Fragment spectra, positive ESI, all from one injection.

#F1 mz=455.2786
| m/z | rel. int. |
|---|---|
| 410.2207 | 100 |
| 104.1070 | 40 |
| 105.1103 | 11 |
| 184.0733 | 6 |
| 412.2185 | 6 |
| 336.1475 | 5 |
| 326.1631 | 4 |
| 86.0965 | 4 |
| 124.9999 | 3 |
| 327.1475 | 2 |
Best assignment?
Precursor loses C2H7N to 410.2207. Fragments with one fitting formula: 104.1070 C5H14NO+. Often a marker: 104.1070 (choline); isomers are possible. No formula scored well. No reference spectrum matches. Elutes at 589 s.

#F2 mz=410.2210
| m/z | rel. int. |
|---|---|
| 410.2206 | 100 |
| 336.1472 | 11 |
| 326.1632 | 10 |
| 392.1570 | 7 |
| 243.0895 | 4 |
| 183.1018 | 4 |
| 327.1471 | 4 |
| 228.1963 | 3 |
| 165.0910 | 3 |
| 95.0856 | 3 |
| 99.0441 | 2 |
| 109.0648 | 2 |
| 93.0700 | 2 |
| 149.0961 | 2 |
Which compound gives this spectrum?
Fragments with one fitting formula: 109.0648 C7H9O+, 99.0441 C5H7O2+, 95.0856 C7H11+, 93.0700 C7H9+. No formula scored well. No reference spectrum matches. Elutes at 590 s.

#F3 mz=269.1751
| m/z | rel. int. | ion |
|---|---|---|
| 195.1379 | 100 | C12H19O2+ (loss of C3H6O2) |
| 109.1012 | 26 | C8H13+ |
| 251.2007 | 18 |  |
| 149.1326 | 15 | C11H17+ |
| 269.1735 | 14 | precursor |
| 95.0856 | 13 | C7H11+ |
| 135.0804 | 13 |  |
| 139.0753 | 13 | C8H11O2+ |
| 151.1482 | 12 | C11H19+ |
| 107.0856 | 11 | C8H11+ |
| 137.0961 | 11 | C9H13O+ |
| 121.1012 | 10 |  |
| 191.1431 | 10 | C13H19O+ (loss of C2H6O3) |
| 125.0961 | 9 | C8H13O+ |
Identity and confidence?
C15H25O4+; most likely C15H24O4 as [M+H]+. No structure assigned. (p = 0.90). Elutes at 590 s.

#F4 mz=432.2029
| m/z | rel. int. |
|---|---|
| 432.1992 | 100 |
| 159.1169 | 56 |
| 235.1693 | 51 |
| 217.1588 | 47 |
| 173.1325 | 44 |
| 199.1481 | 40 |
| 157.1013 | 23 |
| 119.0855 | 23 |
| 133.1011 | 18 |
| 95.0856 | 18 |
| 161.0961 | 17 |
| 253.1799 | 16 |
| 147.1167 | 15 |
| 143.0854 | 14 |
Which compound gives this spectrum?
Formula candidates: C23H30NO7+ (100% of fragment height). Assuming C23H30NO7+: fragment formulas: 253.1799 C15H25O3+, 235.1693 C15H23O2+, 217.1588 C15H21O+, 199.1481 C15H19+, 173.1325 C13H17+, 161.0961 C11H13O+, 159.1169 C12H15+, 157.1013 C12H13+, 147.1167 C11H15+, 143.0854 C11H11+, 119.0855 C9H11+, 95.0856 C7H11+. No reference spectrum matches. Elutes at 591 s.

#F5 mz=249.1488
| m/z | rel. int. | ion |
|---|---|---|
| 121.0648 | 100 | C8H9O+ |
| 125.0961 | 72 | C8H13O+ |
| 85.0649 | 70 | C5H9O+ |
| 135.0804 | 60 |  |
| 249.1488 | 44 | precursor |
| 149.0598 | 43 | C9H9O2+ |
| 231.1381 | 32 | C15H19O2+ (loss of H2O) |
| 189.1273 | 29 | C13H17O+ (loss of C2H4O2) |
| 109.0648 | 29 | C7H9O+ |
| 173.0962 | 22 | C12H13O+ (loss of C3H8O2) |
| 107.0856 | 21 | C8H11+ |
| 174.9526 | 21 |  |
| 93.0700 | 18 | C7H9+ |
| 149.0961 | 16 |  |
Which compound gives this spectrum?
The ion is C15H21O3+. A better scan would help confirm this. (p = 0.98). Elutes at 592 s.

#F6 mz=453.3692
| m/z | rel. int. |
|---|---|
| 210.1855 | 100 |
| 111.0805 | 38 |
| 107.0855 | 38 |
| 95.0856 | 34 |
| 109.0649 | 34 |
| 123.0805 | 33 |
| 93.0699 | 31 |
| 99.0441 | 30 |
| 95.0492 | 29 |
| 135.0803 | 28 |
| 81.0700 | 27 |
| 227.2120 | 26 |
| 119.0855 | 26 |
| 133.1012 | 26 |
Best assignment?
Formula candidates: C26H49N2O4+ (100% of fragment height). Assuming C26H49N2O4+: assigned ions: 227.2120 C13H27N2O+, 210.1855 C13H24NO+, 119.0855 C9H11+, 111.0805 C7H11O+, 109.0649 C7H9O+, 107.0855 C8H11+, 99.0441 C5H7O2+, 95.0856 C7H11+, 95.0492 C6H7O+, 93.0699 C7H9+, 81.0700 C6H9+. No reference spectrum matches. Elutes at 596 s.

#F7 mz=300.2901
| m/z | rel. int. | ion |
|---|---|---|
| 300.2910 | 100 | precursor |
| 104.0706 | 19 | C4H10NO2+ |
| 265.2163 | 12 |  |
| 109.1012 | 11 | C8H13+ |
| 95.0856 | 6 | C7H11+ |
| 172.1696 | 4 | C10H22NO+ |
| 283.2263 | 4 |  |
| 81.0700 | 4 | C6H9+ |
| 149.1327 | 3 | C11H17+ |
| 282.2793 | 3 | C18H36NO+ (loss of H2O) |
| 107.0855 | 3 | C8H11+ |
| 123.1168 | 3 | C9H15+ |
| 189.1637 | 2 |  |
| 259.1310 | 2 |  |
Annotation?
C18H38NO2+; most likely C18H37NO2 as [M+H]+. No structure assigned. (p = 0.72). Elutes at 598 s.

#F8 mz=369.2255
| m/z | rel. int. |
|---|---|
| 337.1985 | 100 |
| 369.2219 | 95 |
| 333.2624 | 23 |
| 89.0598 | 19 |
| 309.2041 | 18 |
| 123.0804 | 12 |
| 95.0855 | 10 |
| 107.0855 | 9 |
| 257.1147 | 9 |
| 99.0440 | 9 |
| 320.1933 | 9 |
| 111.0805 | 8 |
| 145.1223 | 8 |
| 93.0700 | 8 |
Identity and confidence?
Precursor loses CH4O to 337.1985, C2H4O2 to 309.2041. Fragments with one fitting formula: 145.1223 C8H17O2+, 111.0805 C7H11O+, 107.0855 C8H11+, 99.0440 C5H7O2+, 95.0855 C7H11+, 93.0700 C7H9+, 89.0598 C4H9O2+. Often a marker: 89.0598 (polyethylene glycol unit); isomers are possible. No formula scored well. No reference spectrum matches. Elutes at 599 s.

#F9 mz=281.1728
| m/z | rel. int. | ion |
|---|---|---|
| 281.1711 | 100 | precursor |
| 153.0547 | 29 |  |
| 109.1012 | 18 | C8H13+ |
| 95.0856 | 16 | C7H11+ |
| 121.1011 | 13 |  |
| 107.0855 | 13 | C8H11+ |
| 81.0701 | 11 | C6H9+ |
| 263.1993 | 11 |  |
| 123.1167 | 10 | C9H15+ |
| 125.0598 | 10 | C7H9O2+ |
| 133.1011 | 10 |  |
| 123.0804 | 10 |  |
| 99.0440 | 9 | C5H7O2+ |
| 93.0699 | 9 | C7H9+ |
Annotation?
The ion is C14H26NaO4+. Class: Fatty Acyls. Another ion of the same compound would help confirm this. (p = 0.98). Elutes at 606 s.

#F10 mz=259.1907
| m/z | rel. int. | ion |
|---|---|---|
| 129.0545 | 100 | C6H9O3+ |
| 101.0597 | 89 | C5H9O2+ |
| 111.0440 | 84 | C6H7O2+ |
| 147.0651 | 80 | C6H11O4+ |
| 83.0493 | 12 | C5H7O+ |
Best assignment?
Likely Mono(2-ethylhexyl) adipate, CCCCC(CC)COC(=O)CCCCC(=O)O or a close isomer (C14H26O4, [M+H]+). Class: Fatty Acyls. (p = 0.82). Elutes at 606 s.
Structure candidates for C14H26O4 [M+H]+, most likely first: Mono(2-ethylhexyl) adipate, CCCCC(CC)COC(=O)CCCCC(=O)O (40%) | Diisobutyl adipate, CC(C)COC(=O)CCCCC(=O)OCC(C)C (4%) | other (56%)

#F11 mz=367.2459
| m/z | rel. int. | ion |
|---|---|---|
| 367.2458 | 100 | precursor |
| 268.1623 | 14 |  |
| 123.0804 | 10 |  |
| 99.0440 | 6 | C5H7O2+ |
| 135.0804 | 5 |  |
| 121.1012 | 5 |  |
| 95.0855 | 5 | C7H11+ |
| 109.0649 | 5 | C7H9O+ |
| 267.1588 | 5 |  |
| 250.1519 | 5 |  |
| 107.0854 | 5 | C8H11+ |
| 210.1207 | 5 |  |
| 209.1169 | 4 |  |
| 278.2194 | 4 |  |
Which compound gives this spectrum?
C19H36NaO5+; most likely C19H36O5 as [M+Na]+. No structure assigned. Another ion of the same compound would help confirm this. (p = 0.82). Elutes at 607 s.

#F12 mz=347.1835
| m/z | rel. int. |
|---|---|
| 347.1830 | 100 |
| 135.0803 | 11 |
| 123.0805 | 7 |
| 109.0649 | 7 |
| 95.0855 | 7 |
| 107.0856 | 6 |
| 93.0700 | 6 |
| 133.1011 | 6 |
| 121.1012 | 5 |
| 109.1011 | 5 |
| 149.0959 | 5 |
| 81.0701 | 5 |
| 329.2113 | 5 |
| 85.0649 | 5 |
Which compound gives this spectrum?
Fragments with one fitting formula: 109.1011 C8H13+, 109.0649 C7H9O+, 107.0856 C8H11+, 95.0855 C7H11+, 93.0700 C7H9+, 85.0649 C5H9O+, 81.0701 C6H9+. Formula candidates: C18H28NaO5+ (95% of fragment height). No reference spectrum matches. Elutes at 608 s.

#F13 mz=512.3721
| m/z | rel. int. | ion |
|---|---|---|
| 104.1070 | 100 | C5H14NO+ |
| 512.3730 | 26 | precursor |
| 184.0733 | 15 | C5H15NO4P+ |
| 119.0856 | 13 | C9H11+ |
| 86.0965 | 11 | C5H12N+ |
| 111.0804 | 9 | C7H11O+ |
| 109.0648 | 7 | C7H9O+ |
| 123.0803 | 7 |  |
| 93.0699 | 7 | C7H9+ |
| 85.0648 | 7 | C5H9O+ |
| 95.0855 | 6 | C7H11+ |
| 99.0442 | 6 | C5H7O2+ |
| 135.0804 | 6 |  |
| 124.9997 | 6 | C2H6O4P+ |
What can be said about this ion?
C25H55NO7P+; most likely C25H54NO7P as [M+H]+. No structure assigned. Class: Glycerophospholipids. (p = 0.89). Elutes at 612 s.
Structure candidates for C25H54NO7P [M+H]+, most likely first: 1-O-(2-methoxyhexadecyl)-glycerol-3-phosphocholine, CCCCCCCCCCCCCCC(COCC(O)COP(=O)([O-])OCC[N+](C)(C)C)OC (23%) | other (77%)

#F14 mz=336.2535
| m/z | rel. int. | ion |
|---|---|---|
| 280.1909 | 100 | C16H26NO3+ (loss of C4H8) |
| 336.2541 | 55 | precursor |
| 301.2161 | 33 | C20H29O2+ (loss of H2O + NH3) |
| 181.0860 | 21 | C10H13O3+ |
| 100.1121 | 14 |  |
| 180.1019 | 12 | C10H14NO2+ |
| 198.1123 | 8 | C10H16NO3+ |
| 95.0857 | 7 | C7H11+ |
| 319.2253 | 7 |  |
| 121.1012 | 7 |  |
| 109.0648 | 6 | C7H9O+ |
| 224.1284 | 6 | C12H18NO3+ |
| 81.0701 | 6 | C6H9+ |
| 109.1011 | 5 | C8H13+ |
What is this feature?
Tentative composition C20H34NO3+. A better scan would help confirm this. (p = 0.84). Elutes at 613 s.

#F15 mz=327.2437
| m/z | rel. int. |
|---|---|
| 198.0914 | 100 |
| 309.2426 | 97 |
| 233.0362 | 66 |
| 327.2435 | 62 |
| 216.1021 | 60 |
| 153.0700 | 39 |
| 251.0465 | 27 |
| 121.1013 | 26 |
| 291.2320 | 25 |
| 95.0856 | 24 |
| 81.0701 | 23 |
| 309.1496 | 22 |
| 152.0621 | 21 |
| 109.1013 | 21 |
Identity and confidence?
Fragments with one fitting formula: 109.1013 C8H13+, 95.0856 C7H11+, 81.0701 C6H9+. No formula scored well. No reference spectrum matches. Elutes at 614 s.

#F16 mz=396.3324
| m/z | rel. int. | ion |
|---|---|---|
| 133.0859 | 100 |  |
| 89.0597 | 89 | C4H9O2+ |
| 171.1744 | 70 | C11H23O+ |
| 229.2164 | 50 |  |
| 379.3052 | 47 | C20H43O6+ (loss of NH3) |
| 191.1277 | 38 | C9H19O4+ |
| 151.0965 | 35 | C6H15O4+ |
| 117.0909 | 35 | C6H13O2+ |
| 209.1373 | 27 |  |
| 113.1325 | 26 | C8H17+ |
| 123.0806 | 25 |  |
| 95.0856 | 22 | C7H11+ |
| 103.0754 | 21 | C5H11O2+ |
| 93.0699 | 20 | C7H9+ |
What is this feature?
Tentative composition C20H46NO6+. (p = 0.82). Elutes at 619 s.
Structure candidates for C20H42O6 [M+NH4]+, most likely first: 2-[2-[2-[2-(2-decoxyethoxy)ethoxy]ethoxy]ethoxy]ethanol, CCCCCCCCCCOCCOCCOCCOCCOCCO (18%) | CCCCCCCCCCC(O)COCCOCCOCCOCCO (4%) | other (78%)

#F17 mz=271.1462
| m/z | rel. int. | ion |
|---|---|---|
| 95.0855 | 100 | C7H11+ |
| 81.0700 | 83 | C6H9+ |
| 97.1012 | 74 | C7H13+ |
| 83.0856 | 69 | C6H11+ |
| 109.1012 | 69 | C8H13+ |
| 85.0649 | 57 |  |
| 217.1950 | 51 |  |
| 123.1167 | 49 | C9H15+ |
| 159.1168 | 45 | C12H15+ |
| 111.1168 | 44 | C8H15+ |
| 121.1011 | 40 |  |
| 135.1167 | 39 | C10H15+ |
| 147.1167 | 35 | C11H15+ |
| 133.1011 | 34 |  |
Identity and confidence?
Tentative composition C14H24O3P+. The call may need more than this one scan. (p = 0.63). Elutes at 619 s.
Structure candidates for C14H23O3P [M+H]+, most likely first: (2,4-ditert-butylphenyl) dihydrogen phosphite, CC(C)(C)c1ccc(OP(O)O)c(C(C)(C)C)c1 (19%) | other (81%)

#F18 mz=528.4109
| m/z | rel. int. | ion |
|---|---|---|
| 89.0598 | 100 | C4H9O2+ |
| 133.0859 | 51 |  |
| 111.0806 | 27 | C7H11O+ |
| 93.0700 | 26 | C7H9+ |
| 99.0442 | 24 | C5H7O2+ |
| 85.1014 | 24 | C6H13+ |
| 109.0649 | 21 | C7H9O+ |
| 107.0856 | 19 | C8H11+ |
| 85.0649 | 18 | C5H9O+ |
| 167.1071 | 17 | C10H15O2+ |
| 95.0493 | 16 | C6H7O+ |
| 123.0805 | 16 |  |
| 95.0857 | 16 | C7H11+ |
| 121.1013 | 16 |  |
Best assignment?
C26H58NO9+; most likely C26H54O9 as [M+NH4]+. No structure assigned. Class: Organooxygen compounds. A better scan would help confirm this. (p = 0.91). Elutes at 621 s.
Structure candidates for C26H54O9 [M+NH4]+, most likely first: CCCCCCCCCCOCCOCCOCCOCCOCCOCCOCCOCCO (42%) | CC(C)CCCCCCCOCCOCCOCCOCCOCCOCCOCCOCCO (4%) | other (54%)

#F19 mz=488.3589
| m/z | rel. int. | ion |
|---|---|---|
| 89.0598 | 100 |  |
| 133.0860 | 69 |  |
| 359.2067 | 68 | C18H31O7+ |
| 121.0648 | 63 | C8H9O+ |
| 165.0911 | 51 | C10H13O2+ |
| 277.2162 | 46 |  |
| 471.3318 | 39 | C26H47O7+ (loss of NH3) |
| 233.1902 | 31 | C16H25O+ |
| 177.1124 | 19 |  |
| 209.1173 | 19 | C12H17O3+ |
| 147.0805 | 18 | C10H11O+ |
| 93.0700 | 9 | C7H9+ |
| 87.0442 | 7 | C4H7O2+ |
| 271.1541 | 7 | C14H23O5+ |
Identity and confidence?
[M+NH4]+ of C26H46O7, probably CC(C)(C)CC(C)(C)c1ccc(OCCOCCOCCOCCOCCOCCO)cc1. Class: Benzene and substituted derivatives. (p = 0.77). Elutes at 625 s.
Structure candidates for C26H46O7 [M+NH4]+, most likely first: CC(C)(C)CC(C)(C)c1ccc(OCCOCCOCCOCCOCCOCCO)cc1 (77%) | other (23%)

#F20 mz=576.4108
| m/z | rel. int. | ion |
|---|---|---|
| 109.0650 | 100 | C7H9O+ |
| 89.0598 | 99 | C4H9O2+ |
| 111.0806 | 84 | C7H11O+ |
| 99.0440 | 82 | C5H7O2+ |
| 93.0699 | 74 | C7H9+ |
| 95.0493 | 73 | C6H7O+ |
| 165.0913 | 69 | C10H13O2+ |
| 149.0963 | 69 |  |
| 107.0856 | 67 | C8H11+ |
| 85.0650 | 65 | C5H9O+ |
| 95.0855 | 63 | C7H11+ |
| 133.0862 | 61 |  |
| 135.0804 | 61 |  |
| 133.1011 | 61 |  |
Identity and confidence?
The ion is C30H58NO9+. A better scan would help confirm this. (p = 0.94). Elutes at 626 s.

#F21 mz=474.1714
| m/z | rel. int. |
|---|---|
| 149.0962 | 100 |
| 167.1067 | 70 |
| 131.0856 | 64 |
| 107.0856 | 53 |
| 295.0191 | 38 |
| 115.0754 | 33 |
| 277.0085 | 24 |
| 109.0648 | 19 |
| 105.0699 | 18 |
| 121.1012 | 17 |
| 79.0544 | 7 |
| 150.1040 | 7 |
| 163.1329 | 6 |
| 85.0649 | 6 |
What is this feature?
Fragments with one fitting formula: 167.1067 C10H15O2+, 163.1329 C8H19O3+, 131.0856 C10H11+, 115.0754 C6H11O2+, 109.0648 C7H9O+, 107.0856 C8H11+, 105.0699 C8H9+, 85.0649 C5H9O+, 79.0544 C6H7+. No formula scored well. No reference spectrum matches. Elutes at 628 s.

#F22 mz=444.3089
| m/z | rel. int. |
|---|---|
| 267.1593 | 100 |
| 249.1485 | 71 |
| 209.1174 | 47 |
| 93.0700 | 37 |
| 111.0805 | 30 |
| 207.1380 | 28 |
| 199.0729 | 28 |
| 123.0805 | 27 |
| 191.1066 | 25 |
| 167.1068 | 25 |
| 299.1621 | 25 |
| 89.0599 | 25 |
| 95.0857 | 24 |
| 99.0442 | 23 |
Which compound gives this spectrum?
Fragments with one fitting formula: 167.1068 C10H15O2+, 111.0805 C7H11O+, 99.0442 C5H7O2+, 95.0857 C7H11+, 93.0700 C7H9+, 89.0599 C4H9O2+. Often a marker: 89.0599 (polyethylene glycol unit); isomers are possible. No formula scored well. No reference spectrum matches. Elutes at 628 s.

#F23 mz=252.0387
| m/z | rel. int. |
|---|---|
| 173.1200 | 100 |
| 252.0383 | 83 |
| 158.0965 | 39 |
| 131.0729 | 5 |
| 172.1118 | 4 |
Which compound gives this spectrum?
Formula candidates: C12H15BrN+ (92% of fragment height). The first would be C12H14BrN as [M+H]+. Assuming C12H15BrN+: peaks explained: 172.1118 C12H14N+, 158.0965 C11H12N+. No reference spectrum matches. Elutes at 630 s.

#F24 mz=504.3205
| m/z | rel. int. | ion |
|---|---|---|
| 89.0598 | 100 | C4H9O2+ |
| 407.3370 | 96 | C22H47O6+ (loss of H3NO3S) |
| 133.0860 | 60 |  |
| 239.1490 | 26 | C10H23O6+ |
| 85.1013 | 17 | C6H13+ |
| 165.1275 | 13 | C11H17O+ |
| 177.1123 | 13 | C8H17O4+ |
| 174.9525 | 12 |  |
| 257.2476 | 8 | C16H33O2+ |
| 249.1852 | 5 | C16H25O2+ |
| 151.0966 | 5 | C6H15O4+ |
| 97.1013 | 4 | C7H13+ |
| 301.2741 | 4 | C18H37O3+ |
| 195.1227 | 4 |  |
Best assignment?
Likely C12-alkyl-5-ethoxy-sulfate, CCCCCCCCCCCCOCCOCCOCCOCCOCCOS(=O)(=O)O or a close isomer (C22H46O9S, [M+NH4]+). (p = 0.73). Elutes at 631 s.
Structure candidates for C22H46O9S [M+NH4]+, most likely first: C12-alkyl-5-ethoxy-sulfate, CCCCCCCCCCCCOCCOCCOCCOCCOCCOS(=O)(=O)O (73%) | other (27%)

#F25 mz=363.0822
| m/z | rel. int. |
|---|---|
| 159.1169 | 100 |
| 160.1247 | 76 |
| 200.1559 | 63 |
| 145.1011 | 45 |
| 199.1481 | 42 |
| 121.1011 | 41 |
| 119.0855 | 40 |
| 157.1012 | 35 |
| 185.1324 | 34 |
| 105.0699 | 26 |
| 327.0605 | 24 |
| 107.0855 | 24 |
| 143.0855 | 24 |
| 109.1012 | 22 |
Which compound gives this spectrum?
Precursor loses 2 H2O to 327.0605. Fragments with one fitting formula: 159.1169 C12H15+, 157.1012 C12H13+, 145.1011 C11H13+, 143.0855 C11H11+, 119.0855 C9H11+, 109.1012 C8H13+, 107.0855 C8H11+, 105.0699 C8H9+. Formula candidates: C19H20ClO3S+ (100% of fragment height). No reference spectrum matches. Elutes at 631 s.

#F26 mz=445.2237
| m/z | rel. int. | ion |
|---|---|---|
| 202.9621 | 100 | C4H4NaO6S+ |
| 220.9728 | 97 | C4H6NaO7S+ |
| 333.0977 | 15 | C12H22NaO7S+ |
| 93.0699 | 11 | C7H9+ |
| 109.0648 | 10 | C7H9O+ |
| 268.1627 | 10 |  |
| 95.0856 | 10 | C7H11+ |
| 107.0856 | 9 | C8H11+ |
| 149.0961 | 8 |  |
| 121.1012 | 8 |  |
| 95.0491 | 8 | C6H7O+ |
| 111.0805 | 8 | C7H11O+ |
| 123.0804 | 7 |  |
| 235.1305 | 7 | C12H20NaO3+ |
Best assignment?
Tentatively Docusate, CCCCC(CC)COC(=O)CC(C(=O)OCC(CC)CCCC)S(=O)(=O)O or a related isomer (C20H38O7S, [M+Na]+). (p = 0.60). Elutes at 632 s.
Structure candidates for C20H38O7S [M+Na]+, most likely first: Docusate, CCCCC(CC)COC(=O)CC(C(=O)OCC(CC)CCCC)S(=O)(=O)O (30%) | 1,4-di(octan-3-yloxy)-1,4-dioxobutane-2-sulfonic acid, CCCCCC(CC)OC(=O)CC(C(=O)OC(CC)CCCCC)S(=O)(=O)O (5%) | 1,4-di(octan-2-yloxy)-1,4-dioxobutane-2-sulfonic acid, CCCCCCC(C)OC(=O)CC(C(=O)OC(C)CCCCCC)S(=O)(=O)O (4%) | CCCCCC(C)(C)OC(=O)CC(C(=O)OC(C)(C)CCCCC)S(=O)(=O)O (4%) | other (57%)

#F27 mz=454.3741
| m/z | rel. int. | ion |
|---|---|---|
| 413.0911 | 100 |  |
| 89.0598 | 90 | C4H9O2+ |
| 133.0860 | 65 |  |
| 229.2163 | 43 | C14H29O2+ |
| 95.0856 | 40 | C7H11+ |
| 111.0804 | 39 | C7H11O+ |
| 117.0911 | 38 | C6H13O2+ |
| 93.0699 | 37 | C7H9+ |
| 125.0959 | 37 | C8H13O+ |
| 171.1741 | 30 | C11H23O+ |
| 151.1118 | 30 | C10H15O+ |
| 81.0701 | 30 | C6H9+ |
| 109.1013 | 27 | C8H13+ |
| 85.0649 | 26 | C5H9O+ |
Annotation?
The ion is C23H52NO7+. Class: Organooxygen compounds. A better scan would help confirm this. (p = 0.95). Elutes at 634 s.

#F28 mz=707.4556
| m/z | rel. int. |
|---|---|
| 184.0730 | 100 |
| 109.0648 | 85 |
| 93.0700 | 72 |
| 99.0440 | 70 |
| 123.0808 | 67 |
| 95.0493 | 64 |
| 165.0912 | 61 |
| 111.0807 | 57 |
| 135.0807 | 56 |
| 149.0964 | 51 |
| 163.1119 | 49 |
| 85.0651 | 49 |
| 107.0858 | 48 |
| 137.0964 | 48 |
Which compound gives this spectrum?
Fragments with one fitting formula: 165.0912 C10H13O2+, 163.1119 C11H15O+, 137.0964 C9H13O+, 111.0807 C7H11O+, 109.0648 C7H9O+, 107.0858 C8H11+, 99.0440 C5H7O2+, 95.0493 C6H7O+, 93.0700 C7H9+, 85.0651 C5H9O+. No formula scored well. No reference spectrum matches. Elutes at 635 s.

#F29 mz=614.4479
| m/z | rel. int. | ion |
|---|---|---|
| 227.2007 | 100 | C14H27O2+ |
| 109.0650 | 15 | C7H9O+ |
| 111.0804 | 14 | C7H11O+ |
| 89.0598 | 13 | C4H9O2+ |
| 133.1012 | 12 |  |
| 95.0854 | 12 | C7H11+ |
| 99.0442 | 11 | C5H7O2+ |
| 85.0650 | 11 | C5H9O+ |
| 107.0855 | 11 | C8H11+ |
| 123.0805 | 11 |  |
| 93.0700 | 10 | C7H9+ |
| 133.0862 | 10 |  |
| 135.0803 | 9 |  |
| 125.0960 | 9 | C8H13O+ |
What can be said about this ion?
Likely CCCCCCCCCCCC(=O)OCCOCCOCCOCCOCCOCCOCCOCCOCCO or a close isomer (C30H60O11, [M+NH4]+). (p = 0.71). Elutes at 637 s.
Structure candidates for C30H60O11 [M+NH4]+, most likely first: CCCCCCCCCCCC(=O)OCCOCCOCCOCCOCCOCCOCCOCCOCCO (71%) | other (29%)

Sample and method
Source given for the study: environmental samples
Mass spectrometer: Q Exactive
Study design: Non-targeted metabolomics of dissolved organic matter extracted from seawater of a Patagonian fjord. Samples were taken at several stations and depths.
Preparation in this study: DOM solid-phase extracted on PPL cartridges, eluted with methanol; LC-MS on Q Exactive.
Sample metadata: setting: water depth 2 m; material: seawater dissolved organic matter (PPL extract); extract: PPL solid-phase extraction, methanol
Title: DOM - Patagonia Fjord
